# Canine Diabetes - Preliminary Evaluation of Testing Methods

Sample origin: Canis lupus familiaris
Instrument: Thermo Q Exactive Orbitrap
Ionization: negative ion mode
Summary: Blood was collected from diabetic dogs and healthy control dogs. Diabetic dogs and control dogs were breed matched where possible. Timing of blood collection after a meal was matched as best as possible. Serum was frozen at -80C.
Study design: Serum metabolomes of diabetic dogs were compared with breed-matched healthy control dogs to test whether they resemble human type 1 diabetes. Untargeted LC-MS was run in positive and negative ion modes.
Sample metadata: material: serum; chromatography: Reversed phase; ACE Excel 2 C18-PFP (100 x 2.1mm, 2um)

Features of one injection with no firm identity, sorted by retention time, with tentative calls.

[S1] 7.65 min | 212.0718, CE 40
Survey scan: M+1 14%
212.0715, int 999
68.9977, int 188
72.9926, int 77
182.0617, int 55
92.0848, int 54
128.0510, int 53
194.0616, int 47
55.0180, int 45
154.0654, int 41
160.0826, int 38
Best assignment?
Best ion formula, uncertain: C13H10NO2-. (p = 0.80).
Assigned peaks: 55.0180 C3H3O- loss of C10H7NO; 68.9977 C3HO2- loss of C10H9N; 128.0510 C9H6N- loss of C4H4O2; 154.0654 C11H8N- loss of C2H2O2; 182.0617 C12H8NO- loss of CH2O; 194.0616 C13H8NO- loss of H2O; 212.0715 C13H10NO2- precursor

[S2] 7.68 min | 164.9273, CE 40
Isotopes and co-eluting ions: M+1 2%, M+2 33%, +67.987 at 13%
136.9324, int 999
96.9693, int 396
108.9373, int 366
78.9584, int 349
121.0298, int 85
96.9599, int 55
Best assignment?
Reads as inorganic or metal-containing ion. (p = 0.80)

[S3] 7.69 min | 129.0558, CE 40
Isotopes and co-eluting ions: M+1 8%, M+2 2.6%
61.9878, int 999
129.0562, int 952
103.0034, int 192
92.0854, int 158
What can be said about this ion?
Best ion formula, uncertain: C6H9O3-. Much of the strong signal is not assigned to this ion.

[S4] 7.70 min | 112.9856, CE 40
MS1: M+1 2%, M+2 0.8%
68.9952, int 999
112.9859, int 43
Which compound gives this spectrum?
[M-H]- of C2HF3O2, probably Trifluoroacetic acid, O=C(O)C(F)(F)F. Class: Carboxylic acids and derivatives. This scan alone may not settle the call. (p = 0.76).
Ranked candidates for C2HF3O2 [M-H]-: Trifluoroacetic acid, O=C(O)C(F)(F)F 0.76; other 0.24
Assigned peaks: 68.9952 CF3- loss of CO2; 112.9859 C2F3O2- precursor

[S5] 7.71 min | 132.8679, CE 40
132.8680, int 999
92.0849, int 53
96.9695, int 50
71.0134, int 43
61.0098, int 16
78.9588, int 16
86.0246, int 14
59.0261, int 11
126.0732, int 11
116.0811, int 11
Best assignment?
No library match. No confident formula.

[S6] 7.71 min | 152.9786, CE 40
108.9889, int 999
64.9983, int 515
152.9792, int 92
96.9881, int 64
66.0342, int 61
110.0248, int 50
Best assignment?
Reads as inorganic or metal-containing ion. This scan alone may not settle the call. (p = 0.75)

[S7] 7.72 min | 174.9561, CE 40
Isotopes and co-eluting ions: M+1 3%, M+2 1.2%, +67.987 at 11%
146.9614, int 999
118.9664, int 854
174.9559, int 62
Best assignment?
Likely calcium adduct ion: CaC3H3O6-. (p = 0.89)

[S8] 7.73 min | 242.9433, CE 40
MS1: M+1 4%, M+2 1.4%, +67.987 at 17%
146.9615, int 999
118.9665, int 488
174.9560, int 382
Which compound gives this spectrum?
Reads as inorganic or metal-containing ion. This scan alone may not settle the call. (p = 0.78)

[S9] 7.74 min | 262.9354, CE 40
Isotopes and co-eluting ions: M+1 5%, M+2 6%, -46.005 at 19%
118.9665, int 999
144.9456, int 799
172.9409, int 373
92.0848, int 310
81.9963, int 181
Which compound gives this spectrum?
Reads as inorganic or metal-containing ion. (p = 0.65)

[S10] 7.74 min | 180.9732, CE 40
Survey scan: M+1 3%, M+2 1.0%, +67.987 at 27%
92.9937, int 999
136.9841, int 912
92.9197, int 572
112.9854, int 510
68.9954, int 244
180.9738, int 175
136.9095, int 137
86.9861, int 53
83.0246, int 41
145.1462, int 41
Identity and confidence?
Reads as inorganic or metal-containing ion. (p = 0.80)

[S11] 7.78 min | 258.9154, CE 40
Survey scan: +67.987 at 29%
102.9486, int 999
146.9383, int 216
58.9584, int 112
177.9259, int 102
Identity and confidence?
Reads as inorganic or metal-containing ion. (p = 0.80)

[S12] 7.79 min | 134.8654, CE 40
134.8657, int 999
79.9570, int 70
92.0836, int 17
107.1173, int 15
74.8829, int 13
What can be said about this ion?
Reads as inorganic or metal-containing ion. (p = 0.65)

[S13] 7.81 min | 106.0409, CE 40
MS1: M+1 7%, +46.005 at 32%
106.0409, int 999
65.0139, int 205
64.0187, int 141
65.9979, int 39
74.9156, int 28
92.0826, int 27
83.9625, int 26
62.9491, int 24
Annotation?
Likely formula C5H5N3 ([M-H]-, ion C5H4N3-). This scan alone may not settle the call. (p = 0.89).
Assigned peaks: 64.0187 C4H2N- loss of CH2N2; 65.0139 C3HN2- loss of C2H3N; 106.0409 C5H4N3- precursor

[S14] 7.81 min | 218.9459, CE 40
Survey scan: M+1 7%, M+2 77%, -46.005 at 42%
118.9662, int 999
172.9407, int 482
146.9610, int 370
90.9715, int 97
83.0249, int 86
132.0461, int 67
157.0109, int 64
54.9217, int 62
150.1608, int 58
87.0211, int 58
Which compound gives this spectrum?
Reads as inorganic or metal-containing ion. (p = 0.80)

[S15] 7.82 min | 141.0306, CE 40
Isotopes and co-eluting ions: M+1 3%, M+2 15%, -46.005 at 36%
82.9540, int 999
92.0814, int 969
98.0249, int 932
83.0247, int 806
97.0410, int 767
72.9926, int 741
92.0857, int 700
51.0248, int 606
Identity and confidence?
Best ion formula, uncertain: C5H5N2O3-. (p = 0.51).
Assigned peaks: 51.0248 C4H3- loss of CH2N2O3; 72.9926 C2HO3- loss of C3H4N2; 83.0247 C3H3N2O- loss of C2H2O2; 97.0410 C4H5N2O- loss of CO2; 98.0249 C4H4NO2- loss of HNCO
